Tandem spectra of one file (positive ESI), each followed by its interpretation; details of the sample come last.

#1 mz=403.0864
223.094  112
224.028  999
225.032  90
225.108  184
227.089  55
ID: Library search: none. Formula candidates: C15H20N2O9P+, score 0.17. Eluted at 1.5 min.

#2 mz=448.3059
145.100  438 [C11H13+]
147.115  135 [C11H15+]
149.131  229 [C11H17+]
159.114  148 [C12H15+]
199.147  114 [C15H19+]
201.162  105 [C15H21+]
213.161  106 [C16H21+]
215.177  115 [C16H23+]
227.142  92 [C16H19O+]
227.179  110
245.150  99 [C16H21O2+]
309.257  999
310.261  247
337.252  278
355.262  409 [C24H35O2+]
356.266  148
373.273  110
412.282  92 [C26H38NO3+]
ID: Ion formula C26H42NO5+; adduct and structure open. Confidence 1.00. Eluted at 5.0 min.

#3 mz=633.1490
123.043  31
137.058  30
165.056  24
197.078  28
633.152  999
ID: Reads as siloxane background ion. This scan alone may not settle the call. Confidence 0.93. Eluted at 8.8 min.

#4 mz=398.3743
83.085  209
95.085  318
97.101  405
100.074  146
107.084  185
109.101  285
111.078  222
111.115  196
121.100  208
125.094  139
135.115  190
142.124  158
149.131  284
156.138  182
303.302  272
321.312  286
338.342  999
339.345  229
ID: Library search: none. No confident formula. By mass alone: 156.138 C9H18NO+, 149.131 C11H17+, 121.100 C9H13+, 111.115 C8H15+, 109.101 C8H13+, 97.101 C7H13+, 95.085 C7H11+, 83.085 C6H11+. Eluted at 9.2 min.

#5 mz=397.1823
121.063  999 [C8H9O+]
165.089  837 [C10H13O2+]
179.066  500 [C8H12NaO3+]
193.080  551 [C9H14NaO3+]
207.101  590
209.076  979 [C9H14NaO4+]
223.092  746 [C10H16NaO4+]
271.155  733
307.154  726
321.125  532 [C15H22NaO6+]
337.163  934 [C18H25O6+]
379.308  539
ID: C18H30NaO8+; most likely C18H30O8 as [M+Na]+. No structure assigned. This scan alone may not settle the call. Confidence 0.89. Eluted at 10.7 min.

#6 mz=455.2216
123.039  999
151.035  216
179.100  196
193.083  258
197.076  592 [C6H9N6O2+]
209.076  355 [C7H9N6O2+]
237.106  376 [C9H13N6O2+]
249.148  221 [C8H21N6OS+]
251.128  389
267.117  234 [C18H19S+]
295.147  273
455.227  386
ID: Ion formula probably C23H31N6O2S+. This scan alone may not settle the call. Confidence 0.64. Eluted at 10.9 min.

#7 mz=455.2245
121.061  296
123.040  999
137.051  229
165.051  240
179.100  330
181.087  387
197.078  429
207.096  271 [C8H11N6O+]
209.079  293
223.095  364
237.110  632
239.085  277 [C16H15S+]
239.144  254 [C14H23OS+]
323.152  257 [C15H23N4O2S+]
452.262  215
453.205  590
455.225  279
ID: Ion formula probably C23H31N6O2S+. This scan alone may not settle the call. Confidence 0.59. Eluted at 11.0 min.

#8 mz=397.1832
123.040  439 [C5H8NaO2+]
193.083  537
197.076  283 [C8H14NaO4+]
207.098  298
209.077  999
ID: C18H30NaO8+; most likely C18H30O8 as [M+Na]+. No structure assigned. This scan alone may not settle the call. Confidence 0.75. Eluted at 11.7 min.

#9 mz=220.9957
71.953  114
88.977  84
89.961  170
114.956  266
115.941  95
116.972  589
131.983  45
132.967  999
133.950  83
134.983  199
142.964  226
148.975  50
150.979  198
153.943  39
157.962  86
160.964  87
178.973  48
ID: Reads as inorganic or metal-containing ion. Confidence 0.80. Eluted at 12.3 min.

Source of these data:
Organism: Homo sapiens
Acquired on: maXis
Material: urine
Treatment: storage in freezer for 3 months
Title: Urine Storage Study 5.16.22
